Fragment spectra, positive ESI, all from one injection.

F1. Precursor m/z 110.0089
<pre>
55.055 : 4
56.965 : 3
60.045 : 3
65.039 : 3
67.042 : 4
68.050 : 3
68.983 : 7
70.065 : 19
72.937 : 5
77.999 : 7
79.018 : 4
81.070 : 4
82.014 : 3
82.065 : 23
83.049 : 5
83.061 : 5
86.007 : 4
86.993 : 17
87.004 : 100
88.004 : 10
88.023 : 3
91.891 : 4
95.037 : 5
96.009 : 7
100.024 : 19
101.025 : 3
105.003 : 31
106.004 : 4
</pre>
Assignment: Likely magnesium adduct ion: MgC3H4NO2+. Estimated probability 0.94. RT 189 s.

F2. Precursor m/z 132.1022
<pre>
56.965 : 3
69.070 : 4
72.081 : 14 = C4H10N+ (loss of C2H4O2)
72.938 : 4
86.060 : 5 = C4H8NO+ (loss of C2H6O)
86.097 : 100 = C5H12N+ (loss of CH2O2)
87.044 : 5 = C4H7O2+ (loss of C2H7N)
87.100 : 6
88.004 : 3
88.022 : 9
113.964 : 5
114.092 : 9 = C6H12NO+ (loss of H2O)
122.019 : 4
132.102 : 11 = C6H14NO2+ (precursor)
</pre>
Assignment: [M+H]+ of C6H13NO2; a weak lead is Leucine, CC(C)CC(N)C(=O)O or something close to it. Estimated probability 0.57. RT 192 s.
Structure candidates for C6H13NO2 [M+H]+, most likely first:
- Leucine, CC(C)CC(N)C(=O)O, p=0.57
- Isoleucine, CCC(C)C(N)C(=O)O, p=0.10
- other, p=0.33

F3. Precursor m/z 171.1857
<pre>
72.045 : 5
72.081 : 10 = C4H10N+ (loss of C6H13N)
86.097 : 6 = C5H12N+ (loss of C5H11N)
88.953 : 7
89.071 : 6
100.112 : 100 = C6H14N+ (loss of C4H9N)
101.116 : 6
109.101 : 3
113.107 : 16 = C6H13N2+ (loss of C4H10)
128.144 : 4 = C8H18N+ (loss of C2H5N)
130.967 : 3
142.147 : 58
143.150 : 6
148.977 : 4
171.186 : 16 = C10H23N2+ (precursor)
</pre>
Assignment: Likely formula C10H22N2 ([M+H]+, ion C10H23N2+). Estimated probability 0.89. RT 192 s.
Structure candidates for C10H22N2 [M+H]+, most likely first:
- N,N,N',N'-tetraethylethene-1,2-diamine, CCN(C=CN(CC)CC)CC, p=0.17
- other, p=0.83

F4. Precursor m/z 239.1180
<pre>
54.939 : 2
58.066 : 3 = C3H8N+ (loss of C12H7NO)
73.029 : 6
76.096 : 3
89.060 : 18
91.889 : 8
91.891 : 3
93.070 : 3 = C7H9+ (loss of C8H6N2O)
100.112 : 4
109.065 : 3 = C7H9O+ (loss of C8H6N2)
118.065 : 7 = C8H8N+ (loss of C7H7NO)
123.081 : 4 = C8H11O+ (loss of C7H4N2)
133.086 : 8
146.060 : 22 = C9H8NO+ (loss of C6H7N)
147.068 : 27 = C9H9NO+•
163.112 : 3
181.050 : 4
195.123 : 4
196.100 : 3 = C13H12N2+•
198.092 : 6 = C13H12NO+ (loss of C2H3N)
208.185 : 3
211.123 : 9 = C14H15N2+ (loss of CO)
224.095 : 3 = C14H12N2O+•
239.118 : 100 = C15H15N2O+ (precursor)
</pre>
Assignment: Likely formula C15H14N2O ([M+H]+, ion C15H15N2O+). This scan alone may not settle the call. Estimated probability 0.72. RT 193 s.

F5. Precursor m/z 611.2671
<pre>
70.065 : 6 = C4H8N+
85.065 : 5 = C5H9O+
91.890 : 9
95.086 : 6 = C7H11+
126.022 : 87 = C2H8NO3S+
157.102 : 6 = C12H13+
159.117 : 5 = C12H15+
169.101 : 6 = C13H13+
199.149 : 12 = C15H19+
208.064 : 37 = C7H14NO4S+
209.133 : 10
223.171 : 5
227.143 : 27 = C16H19O+
229.159 : 7 = C16H21O+
235.148 : 18
253.158 : 25
317.227 : 26
318.230 : 9
335.237 : 100
336.240 : 29
353.248 : 16
460.252 : 29
461.254 : 14
478.263 : 60
479.265 : 23
496.272 : 7
514.285 : 20 = C26H44NO7S+ (loss of H3NO3S)
515.288 : 7
</pre>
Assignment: Likely formula C26H43NO10S2 ([M+NH4]+, ion C26H47N2O10S2+). Estimated probability 0.82. RT 193 s.

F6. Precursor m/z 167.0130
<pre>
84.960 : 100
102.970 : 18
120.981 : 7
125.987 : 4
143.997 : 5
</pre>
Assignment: Likely inorganic or metal-containing ion. Estimated probability 0.80. RT 195 s.

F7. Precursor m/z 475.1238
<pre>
58.046 : 2
60.060 : 2
70.065 : 4
84.081 : 4
86.097 : 5
89.050 : 3
89.060 : 4
91.890 : 5
105.070 : 3
116.071 : 3
120.081 : 3
121.978 : 3
130.050 : 6
133.086 : 4
148.061 : 4
157.887 : 3
237.094 : 3
238.147 : 3
258.073 : 3
271.060 : 70 = C15H11O5+
272.064 : 15
299.092 : 100 = C17H15O5+ (loss of C6H8O6)
300.095 : 18
393.688 : 3
</pre>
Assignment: Likely formula C23H22O11 ([M+H]+, ion C23H23O11+). Estimated probability 0.73. RT 195 s.
Structure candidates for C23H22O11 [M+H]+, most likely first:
- CCOc1ccc(-c2cc(=O)c3c(O)cc(OC4OC(C(=O)O)C(O)C(O)C4O)cc3o2)cc1 (in silico), p=0.09
- CCOc1cc(O)c2c(=O)cc(-c3ccc(OC4OC(C(=O)O)C(O)C(O)C4O)cc3)oc2c1 (in silico), p=0.08
- other, p=0.83

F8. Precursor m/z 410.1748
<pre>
61.027 : 5
63.010 : 5
72.081 : 8 = C4H10N+
84.081 : 14 = C5H10N+
112.094 : 6
120.081 : 6 = C8H10N+
145.029 : 32 = C9H5O2+
147.044 : 65 = C9H7O2+
150.109 : 6
162.797 : 7
177.055 : 100 = C10H9O3+
218.118 : 27 = C13H16NO2+ (loss of C6H12N2O3S)
223.094 : 9
234.149 : 9 = C14H20NO2+ (loss of C5H8N2O3S)
235.144 : 42 = C13H19N2O2+ (loss of C6H9NO3S)
265.155 : 31 = C14H21N2O3+ (loss of C5H7NO2S)
266.158 : 10
326.704 : 6
331.081 : 34
334.177 : 7 = C17H24N3O4+ (loss of C2H4OS)
336.796 : 6
</pre>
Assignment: Likely formula C19H27N3O5S ([M+H]+, ion C19H28N3O5S+). This scan alone may not settle the call. Estimated probability 0.72. RT 196 s.

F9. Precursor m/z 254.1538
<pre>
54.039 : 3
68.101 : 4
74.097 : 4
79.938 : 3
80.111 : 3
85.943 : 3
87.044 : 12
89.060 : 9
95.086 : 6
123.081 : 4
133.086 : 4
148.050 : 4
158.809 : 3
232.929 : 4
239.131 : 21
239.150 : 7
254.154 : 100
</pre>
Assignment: By mass alone: 133.086 C6H13O3+, 123.081 C8H11O+, 95.086 C7H11+, 89.060 C4H9O2+, 74.097 C4H12N+. Commonly read as 133.086 (polyethylene glycol unit), 89.060 (polyethylene glycol unit), though other structures fit. RT 197 s.

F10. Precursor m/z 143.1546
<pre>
55.055 : 2
70.065 : 3
72.081 : 23 = C4H10N+ (loss of C4H9N)
84.960 : 56
85.076 : 11 = C4H9N2+ (loss of C4H10)
86.097 : 3
97.008 : 2
98.060 : 5
98.097 : 6 = C6H12N+ (loss of C2H7N)
100.112 : 81 = C6H14N+ (loss of C2H5N)
101.071 : 2
101.116 : 4
102.970 : 9
103.956 : 3
113.108 : 4
114.115 : 100
115.119 : 5
115.123 : 2
120.024 : 14
120.981 : 3
121.966 : 16
122.020 : 2
126.128 : 2
143.155 : 16 = C8H19N2+ (precursor)
</pre>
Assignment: Likely formula C8H18N2 ([M+H]+, ion C8H19N2+). Estimated probability 0.75. RT 197 s.

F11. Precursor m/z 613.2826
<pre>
107.086 : 7 = C8H11+
126.022 : 76 = C2H8NO3S+
131.086 : 5 = C10H11+
133.102 : 6 = C10H13+
145.101 : 6 = C11H13+
147.117 : 6 = C11H15+
157.101 : 6 = C12H13+
159.117 : 13 = C12H15+
185.133 : 6 = C14H17+
199.149 : 15 = C15H19+
208.064 : 22 = C7H14NO4S+
209.133 : 29
210.136 : 5
211.148 : 5 = C16H19+
213.164 : 12 = C16H21+
225.164 : 7 = C17H21+
227.143 : 25 = C16H19O+
227.179 : 13 = C17H23+
241.195 : 8 = C18H25+
319.242 : 40
320.246 : 10
337.253 : 70
338.256 : 16
462.267 : 100
463.271 : 34
480.278 : 31
481.281 : 9
498.289 : 15
</pre>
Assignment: [M+NH4]+ of C26H45NO10S2; a weak lead is 3-Sulfocholyltaurine, CC(CCC(=O)NCCS(=O)(=O)O)C1CCC2C3C(O)CC4CC(OS(=O)(=O)O)CCC4(C)C3CC(O)C12C or something close to it. Estimated probability 0.52. RT 199 s.
Structure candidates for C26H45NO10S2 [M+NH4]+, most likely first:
- 3-Sulfocholyltaurine, CC(CCC(=O)NCCS(=O)(=O)O)C1CCC2C3C(O)CC4CC(OS(=O)(=O)O)CCC4(C)C3CC(O)C12C, p=0.36
- CC(CCC(=O)NCCS(=O)(=O)O)C1CCC2C3C(OS(=O)(=O)O)CC4CC(O)CCC4(C)C3CC(O)C12C, p=0.10
- other, p=0.54

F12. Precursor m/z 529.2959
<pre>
76.104 : 4
86.097 : 8 = C5H12N+
91.890 : 6
93.070 : 5 = C7H9+
119.086 : 4 = C9H11+
121.102 : 4 = C9H13+
126.022 : 19 = C2H8NO3S+
179.035 : 8 = C9H7O4+
199.149 : 6 = C15H19+
208.065 : 6 = C7H14NO4S+
209.133 : 100
210.137 : 18
216.203 : 4
223.149 : 4 = C17H19+
227.144 : 8 = C16H19O+
264.931 : 4
283.206 : 4
315.212 : 10
333.221 : 23
351.232 : 26
352.235 : 5
355.155 : 7 = C13H27N2O7S+ (loss of C13H18)
366.181 : 5
438.670 : 4
457.560 : 4
476.249 : 17 = C26H38NO5S+ (loss of 2 H2O + NH3)
477.250 : 6
489.244 : 4
</pre>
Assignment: Ion formula probably C26H45N2O7S+. Class: Steroids and steroid derivatives. Estimated probability 0.72. RT 200 s.
Structure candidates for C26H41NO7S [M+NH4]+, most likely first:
- CC(CCC(=O)NCCS(=O)(=O)O)C1CCC2C3C(=O)CC4CC(=O)CCC4(C)C3CC(O)C12C (in silico), p=0.11
- other, p=0.89

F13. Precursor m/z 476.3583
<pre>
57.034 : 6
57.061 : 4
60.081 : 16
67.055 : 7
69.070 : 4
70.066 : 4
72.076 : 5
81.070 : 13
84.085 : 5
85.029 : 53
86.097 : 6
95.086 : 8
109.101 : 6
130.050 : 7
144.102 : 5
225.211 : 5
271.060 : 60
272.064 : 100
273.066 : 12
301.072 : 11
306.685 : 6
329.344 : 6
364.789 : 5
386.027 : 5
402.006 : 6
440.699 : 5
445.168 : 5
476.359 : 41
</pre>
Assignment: By mass alone: 130.050 C5H8NO3+, 109.101 C8H13+, 95.086 C7H11+, 86.097 C5H12N+, 85.029 C4H5O2+, 81.070 C6H9+, 67.055 C5H7+, 60.081 C3H10N+, 57.034 C3H5O+. Commonly read as 85.029 (the acylcarnitine marker), though other structures fit. RT 201 s.

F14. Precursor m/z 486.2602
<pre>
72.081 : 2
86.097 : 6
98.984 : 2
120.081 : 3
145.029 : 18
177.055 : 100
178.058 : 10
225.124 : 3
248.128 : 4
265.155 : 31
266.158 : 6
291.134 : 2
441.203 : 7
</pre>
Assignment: By mass alone: 86.097 C5H12N+. Candidate ion formulas, none certain: C26H36N3O6+ (90% of fragment height). RT 204 s.

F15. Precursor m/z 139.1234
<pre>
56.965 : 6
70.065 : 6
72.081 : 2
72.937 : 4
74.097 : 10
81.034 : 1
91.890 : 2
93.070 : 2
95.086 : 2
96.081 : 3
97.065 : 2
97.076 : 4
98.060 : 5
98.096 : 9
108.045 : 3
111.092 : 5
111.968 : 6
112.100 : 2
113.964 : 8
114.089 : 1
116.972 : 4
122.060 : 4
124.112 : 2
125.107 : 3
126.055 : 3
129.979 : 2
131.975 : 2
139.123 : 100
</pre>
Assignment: Ion formula probably C8H15N2+. This scan alone may not settle the call. RT 206 s.

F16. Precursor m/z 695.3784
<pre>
91.890 : 5
107.086 : 7 = C8H11+
126.022 : 55 = C2H8NO3S+
133.102 : 5 = C10H13+
145.102 : 4 = C11H13+
159.117 : 10 = C12H15+
161.132 : 6 = C12H17+
199.149 : 13 = C15H19+
208.064 : 21 = C7H14NO4S+
209.133 : 21
210.136 : 6
211.149 : 7 = C16H19+
213.164 : 12 = C16H21+
223.148 : 4
227.143 : 24 = C16H19O+
227.179 : 12 = C17H23+
241.195 : 7 = C18H25+
295.206 : 4
319.242 : 37
320.246 : 7
337.253 : 63
338.256 : 16
462.267 : 100
463.271 : 24
464.271 : 5
480.278 : 20
481.281 : 9
498.289 : 7 = C26H44NO6S+ (loss of C6H15NO6)
</pre>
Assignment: [M+NH4]+ of C32H55NO12S; a weak lead is CC(CCC(=O)NCCS(=O)(=O)O)C1CCC2C3C(O)CC4CC(OC5OC(CO)C(O)C(O)C5O)CCC4(C)C3CC(O)C12C or something close to it. Estimated probability 0.52. RT 207 s.
Structure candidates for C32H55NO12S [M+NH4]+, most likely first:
- CC(CCC(=O)NCCS(=O)(=O)O)C1CCC2C3C(O)CC4CC(OC5OC(CO)C(O)C(O)C5O)CCC4(C)C3CC(O)C12C, p=0.17
- other, p=0.83

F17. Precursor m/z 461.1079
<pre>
69.034 : 7 = C4H5O+
73.029 : 6 = C3H5O2+
81.070 : 4 = C6H9+
84.045 : 10
85.029 : 34 = C4H5O2+
97.029 : 6 = C5H5O2+
107.086 : 5 = C8H11+
121.101 : 4 = C9H13+
123.044 : 28 = C7H7O2+
126.022 : 14
127.039 : 7 = C6H7O3+
130.050 : 26
148.061 : 10
149.060 : 8 = C9H9O2+
151.039 : 8 = C8H7O3+
159.117 : 5 = C12H15+
163.076 : 5 = C10H11O2+
249.149 : 30
250.152 : 8
267.159 : 22
268.163 : 6
274.933 : 4
285.076 : 100 = C16H13O5+ (loss of C6H8O6)
286.079 : 17
299.055 : 90 = C16H11O6+ (loss of C6H10O5)
300.059 : 12
319.242 : 6
337.253 : 7
</pre>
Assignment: Likely formula C22H20O11 ([M+H]+, ion C22H21O11+). Estimated probability 0.76. RT 207 s.

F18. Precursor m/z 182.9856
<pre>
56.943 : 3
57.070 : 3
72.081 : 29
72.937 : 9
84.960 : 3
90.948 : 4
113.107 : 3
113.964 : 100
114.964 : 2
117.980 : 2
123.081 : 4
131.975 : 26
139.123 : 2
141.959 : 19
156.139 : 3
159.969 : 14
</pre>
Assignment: Likely iron adduct ion: FeC5H7N2O2+. Estimated probability 0.82. RT 208 s.

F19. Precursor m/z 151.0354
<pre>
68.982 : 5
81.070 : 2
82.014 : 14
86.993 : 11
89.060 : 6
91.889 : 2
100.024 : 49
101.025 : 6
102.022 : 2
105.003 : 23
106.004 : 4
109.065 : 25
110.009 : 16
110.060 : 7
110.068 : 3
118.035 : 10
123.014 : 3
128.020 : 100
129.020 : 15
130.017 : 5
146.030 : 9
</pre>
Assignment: Likely magnesium adduct ion: MgC5H7N2O2+. Estimated probability 0.79. RT 208 s.

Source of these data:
Source: Mus musculus
MS platform: Q Exactive
Preparation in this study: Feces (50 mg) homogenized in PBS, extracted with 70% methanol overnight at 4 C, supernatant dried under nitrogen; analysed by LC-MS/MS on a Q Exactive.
Treatment: mono-colonized with Prevotella stercorea
Material: feces
Title: Mono-Colonized GF Reporter Mice
